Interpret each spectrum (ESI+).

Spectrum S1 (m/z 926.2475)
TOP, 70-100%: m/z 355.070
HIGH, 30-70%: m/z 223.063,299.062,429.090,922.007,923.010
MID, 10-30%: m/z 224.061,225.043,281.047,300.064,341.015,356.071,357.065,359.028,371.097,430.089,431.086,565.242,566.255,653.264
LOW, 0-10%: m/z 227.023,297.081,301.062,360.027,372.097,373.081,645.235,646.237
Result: Likely siloxane background ion. Retention time: 10.1 min.

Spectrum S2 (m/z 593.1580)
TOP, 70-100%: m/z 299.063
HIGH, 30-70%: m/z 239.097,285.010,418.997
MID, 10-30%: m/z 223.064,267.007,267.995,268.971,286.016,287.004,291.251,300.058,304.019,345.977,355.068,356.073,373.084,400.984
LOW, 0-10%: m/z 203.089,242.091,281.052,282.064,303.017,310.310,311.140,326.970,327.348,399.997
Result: Likely siloxane background ion. This scan alone may not settle the call. Retention time: 9.8 min.

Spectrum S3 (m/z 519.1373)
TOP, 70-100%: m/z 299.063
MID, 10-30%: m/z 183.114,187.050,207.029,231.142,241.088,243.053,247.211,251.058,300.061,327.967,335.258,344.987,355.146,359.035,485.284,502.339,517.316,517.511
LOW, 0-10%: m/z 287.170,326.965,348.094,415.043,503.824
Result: Likely siloxane background ion. This scan alone may not settle the call. Retention time: 9.4 min.

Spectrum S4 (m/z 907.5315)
TOP, 70-100%: m/z 553.217 [C30H32N3NaO6+•]
HIGH, 30-70%: m/z 554.223 [C30H33N3NaO6+],629.235 [C35H34N4NaO6+]
MID, 10-30%: m/z 522.257 [C27H37N3NaO6+],602.523,628.224,903.570,904.566,907.528 [precursor]
LOW, 0-10%: m/z 217.108 [C11H13N4O+],418.037,423.360,542.273,550.250 [C37H32N3O2+],562.405,577.521,592.264 [C35H39NNaO6+],597.212 [C34H30N4NaO5+],598.204,608.301,622.511 [C43H64N3+],625.301,626.247,627.525 [C43H67N2O+],630.233,904.690,905.561,905.605
Result: Ion C55H72N4NaO6+, likely [M+Na]+ of C55H72N4O6; structure open. This scan alone may not settle the call. Retention time: 10.4 min.

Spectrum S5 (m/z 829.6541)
TOP, 70-100%: m/z 411.360 [C29H47O+],429.372 [C29H49O2+]
MID, 10-30%: m/z 412.367,430.377
LOW, 0-10%: m/z 211.152,217.222,228.129,233.171,239.241,245.157,253.187,261.212,262.137,383.280 [C22H39O5+],384.276,384.363,401.299,413.367,414.361,431.382,493.254,519.375,531.412,532.450,557.349,575.490,669.591,828.152
Result: Ion C51H89O8+, likely [M+H]+ of C51H88O8; structure open. Retention time: 10.8 min.
Candidates for C51H88O8 [M+H]+, with the chance of each: CCCCCCCCCCCCCCCC(=O)OCC1OC(OC2CCC3(C)C(=CC(=O)C4C3CCC3(C)C(C(C)CCC(CC)C(C)C)CCC43)C2)C(O)C(O)C1O: 0.42; not listed: 0.58

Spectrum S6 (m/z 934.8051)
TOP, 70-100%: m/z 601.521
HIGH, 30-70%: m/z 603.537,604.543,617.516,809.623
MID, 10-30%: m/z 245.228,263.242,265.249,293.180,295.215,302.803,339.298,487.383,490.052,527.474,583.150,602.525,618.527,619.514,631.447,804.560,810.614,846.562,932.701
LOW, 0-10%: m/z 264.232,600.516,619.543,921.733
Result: Ion formula probably C57H108NO8+. Retention time: 9.1 min.

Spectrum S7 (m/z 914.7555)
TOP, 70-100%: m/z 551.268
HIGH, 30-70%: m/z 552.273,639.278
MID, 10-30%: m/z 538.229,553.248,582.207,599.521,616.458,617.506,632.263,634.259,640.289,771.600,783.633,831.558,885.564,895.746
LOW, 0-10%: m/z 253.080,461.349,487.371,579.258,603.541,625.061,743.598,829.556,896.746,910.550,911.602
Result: Ion formula probably C53H105NO8P+. Much of the strong signal is not assigned to this ion. Retention time: 9.4 min.

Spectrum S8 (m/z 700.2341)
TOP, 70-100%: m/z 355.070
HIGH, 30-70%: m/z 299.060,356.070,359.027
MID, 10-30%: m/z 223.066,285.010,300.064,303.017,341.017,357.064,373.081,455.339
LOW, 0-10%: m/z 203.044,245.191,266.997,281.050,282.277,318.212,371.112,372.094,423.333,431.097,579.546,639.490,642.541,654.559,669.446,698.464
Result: Likely siloxane background ion. This scan alone may not settle the call. Retention time: 10.8 min.

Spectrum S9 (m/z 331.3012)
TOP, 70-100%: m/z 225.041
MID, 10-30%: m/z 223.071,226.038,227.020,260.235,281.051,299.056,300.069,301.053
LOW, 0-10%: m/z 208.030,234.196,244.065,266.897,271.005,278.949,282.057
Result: Likely siloxane background ion. This scan alone may not settle the call. Retention time: 6.1 min.

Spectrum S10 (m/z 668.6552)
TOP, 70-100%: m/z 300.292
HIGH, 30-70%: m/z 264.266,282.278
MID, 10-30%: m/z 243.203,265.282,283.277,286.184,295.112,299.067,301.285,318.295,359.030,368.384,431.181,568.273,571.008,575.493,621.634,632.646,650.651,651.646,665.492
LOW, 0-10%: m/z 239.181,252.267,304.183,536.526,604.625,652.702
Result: Composition C42H86NO4+; not identified further. Retention time: 10.4 min.

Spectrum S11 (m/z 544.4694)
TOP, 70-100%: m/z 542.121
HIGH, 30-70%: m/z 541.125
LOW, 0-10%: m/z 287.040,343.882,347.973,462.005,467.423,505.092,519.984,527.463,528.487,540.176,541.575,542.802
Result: Ion formula probably C33H63NNaO3+. This ion alone may not settle the call. Much of the strong signal is not assigned to this ion. Retention time: 10.7 min.

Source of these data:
MS platform: maXis
Method: C18 reversed phase, ESI, maXis Q-TOF
Run type: blank
Dataset: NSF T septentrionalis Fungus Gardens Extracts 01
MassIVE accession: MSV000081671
